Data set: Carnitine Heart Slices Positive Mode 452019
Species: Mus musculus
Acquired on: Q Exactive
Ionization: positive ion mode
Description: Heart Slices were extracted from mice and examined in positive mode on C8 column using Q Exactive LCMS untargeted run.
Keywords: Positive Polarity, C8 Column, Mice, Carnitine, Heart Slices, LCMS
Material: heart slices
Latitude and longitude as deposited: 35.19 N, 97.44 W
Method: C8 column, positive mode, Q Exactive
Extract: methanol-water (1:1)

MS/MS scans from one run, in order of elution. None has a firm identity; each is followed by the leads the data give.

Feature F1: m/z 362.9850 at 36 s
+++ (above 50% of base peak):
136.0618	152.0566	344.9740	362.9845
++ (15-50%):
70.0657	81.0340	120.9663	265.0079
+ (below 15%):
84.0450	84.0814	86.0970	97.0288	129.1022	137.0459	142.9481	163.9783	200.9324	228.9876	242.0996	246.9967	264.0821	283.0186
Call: Precursor loses C6H10O5 to 200.9324. By mass alone: 97.0288 C5H5O2+, 86.0970 C5H12N+, 84.0814 C5H10N+, 84.0450 C4H6NO+, 81.0340 C5H5O+, 70.0657 C4H8N+. Commonly read as 70.0657 (proline immonium), though other structures fit. No confident formula. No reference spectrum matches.

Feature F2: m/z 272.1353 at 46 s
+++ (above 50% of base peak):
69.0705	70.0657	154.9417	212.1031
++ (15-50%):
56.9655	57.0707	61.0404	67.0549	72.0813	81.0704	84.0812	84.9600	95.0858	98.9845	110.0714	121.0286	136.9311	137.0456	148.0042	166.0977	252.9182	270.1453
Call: By mass alone: 166.0977 C8H12N3O+, 110.0714 C5H8N3+, 72.0813 C4H10N+, 70.0657 C4H8N+, 69.0705 C5H9+, 67.0549 C5H7+, 57.0707 C4H9+. Commonly read as 110.0714 (histidine immonium), 70.0657 (proline immonium), though other structures fit. No confident formula. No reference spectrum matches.

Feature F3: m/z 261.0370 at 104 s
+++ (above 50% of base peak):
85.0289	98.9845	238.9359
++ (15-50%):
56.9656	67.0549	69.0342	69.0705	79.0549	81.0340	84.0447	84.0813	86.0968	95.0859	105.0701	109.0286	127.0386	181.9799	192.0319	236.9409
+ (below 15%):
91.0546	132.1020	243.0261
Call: Precursor loses C6H10O5 to 98.9845. By mass alone: 105.0701 C8H9+, 85.0289 C4H5O2+, 84.0813 C5H10N+, 84.0447 C4H6NO+, 81.0340 C5H5O+, 79.0549 C6H7+, 69.0342 C4H5O+, 67.0549 C5H7+. Commonly read as 84.0813 (lysine or pipecolate immonium), 84.0447 (glutamate or glutamine fragment), though other structures fit. No confident formula. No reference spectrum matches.

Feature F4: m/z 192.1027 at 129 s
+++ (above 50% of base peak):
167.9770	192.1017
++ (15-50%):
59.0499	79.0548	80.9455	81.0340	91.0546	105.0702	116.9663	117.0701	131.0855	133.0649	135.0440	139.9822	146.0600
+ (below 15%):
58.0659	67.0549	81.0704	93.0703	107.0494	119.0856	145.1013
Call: Ion formula probably C11H14NO2+. Another ion of the same compound would help confirm this.

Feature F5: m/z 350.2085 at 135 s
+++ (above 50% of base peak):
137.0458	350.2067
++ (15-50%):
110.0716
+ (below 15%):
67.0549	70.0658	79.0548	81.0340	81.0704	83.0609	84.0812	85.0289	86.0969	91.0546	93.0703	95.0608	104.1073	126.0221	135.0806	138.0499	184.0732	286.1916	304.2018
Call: By mass alone: 110.0716 C5H8N3+, 95.0608 C5H7N2+, 91.0546 C7H7+, 86.0969 C5H12N+, 83.0609 C4H7N2+, 81.0340 C5H5O+, 79.0548 C6H7+, 67.0549 C5H7+. Commonly read as 110.0716 (histidine immonium), though other structures fit. No confident formula. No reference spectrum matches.

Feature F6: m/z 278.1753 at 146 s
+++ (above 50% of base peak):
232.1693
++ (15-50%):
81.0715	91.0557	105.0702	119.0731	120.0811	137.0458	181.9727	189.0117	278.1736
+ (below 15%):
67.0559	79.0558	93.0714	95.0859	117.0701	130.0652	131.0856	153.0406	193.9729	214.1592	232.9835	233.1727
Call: Precursor loses CH2O2 + H2O to 214.1592. The ion is C16H24NO3+. This scan alone may not settle the call.

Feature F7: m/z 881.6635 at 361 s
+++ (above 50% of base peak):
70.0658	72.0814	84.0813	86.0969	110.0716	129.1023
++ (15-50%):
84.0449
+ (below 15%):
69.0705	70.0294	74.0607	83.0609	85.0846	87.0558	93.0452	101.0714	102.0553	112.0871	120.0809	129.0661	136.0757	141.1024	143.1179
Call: By mass alone: 120.0809 C8H10N+, 110.0716 C5H8N3+, 86.0969 C5H12N+, 84.0813 C5H10N+, 84.0449 C4H6NO+, 83.0609 C4H7N2+, 72.0814 C4H10N+, 70.0658 C4H8N+. Commonly read as 110.0716 (histidine immonium), 84.0813 (lysine or pipecolate immonium), 84.0449 (glutamate or glutamine fragment), though other structures fit. No confident formula. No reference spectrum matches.

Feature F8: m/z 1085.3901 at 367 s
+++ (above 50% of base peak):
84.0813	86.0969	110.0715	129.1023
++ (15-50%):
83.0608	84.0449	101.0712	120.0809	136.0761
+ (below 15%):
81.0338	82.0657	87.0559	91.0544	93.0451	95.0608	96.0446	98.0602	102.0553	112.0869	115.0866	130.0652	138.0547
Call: By mass alone: 136.0761 C8H10NO+, 120.0809 C8H10N+, 110.0715 C5H8N3+, 101.0712 C4H9N2O+, 86.0969 C5H12N+, 84.0813 C5H10N+, 84.0449 C4H6NO+, 83.0608 C4H7N2+. Commonly read as 136.0761 (tyrosine immonium), 120.0809 (phenylalanine immonium), 110.0715 (histidine immonium), though other structures fit. No confident formula. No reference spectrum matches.

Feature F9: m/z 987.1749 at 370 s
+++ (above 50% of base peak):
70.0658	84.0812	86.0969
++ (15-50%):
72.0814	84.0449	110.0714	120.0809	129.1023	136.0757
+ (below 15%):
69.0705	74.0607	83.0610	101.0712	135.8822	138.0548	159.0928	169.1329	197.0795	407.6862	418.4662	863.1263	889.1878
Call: By mass alone: 120.0809 C8H10N+, 110.0714 C5H8N3+, 101.0712 C4H9N2O+, 86.0969 C5H12N+, 84.0812 C5H10N+, 84.0449 C4H6NO+, 72.0814 C4H10N+, 70.0658 C4H8N+. Commonly read as 120.0809 (phenylalanine immonium), 110.0714 (histidine immonium), 86.0969 (leucine or isoleucine immonium), though other structures fit. No confident formula. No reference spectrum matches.

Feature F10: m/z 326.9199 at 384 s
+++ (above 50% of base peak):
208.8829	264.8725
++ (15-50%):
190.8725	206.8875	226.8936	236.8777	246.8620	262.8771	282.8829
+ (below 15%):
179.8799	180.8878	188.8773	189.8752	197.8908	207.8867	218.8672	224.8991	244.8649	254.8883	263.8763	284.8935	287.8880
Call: Likely inorganic or metal-containing ion.
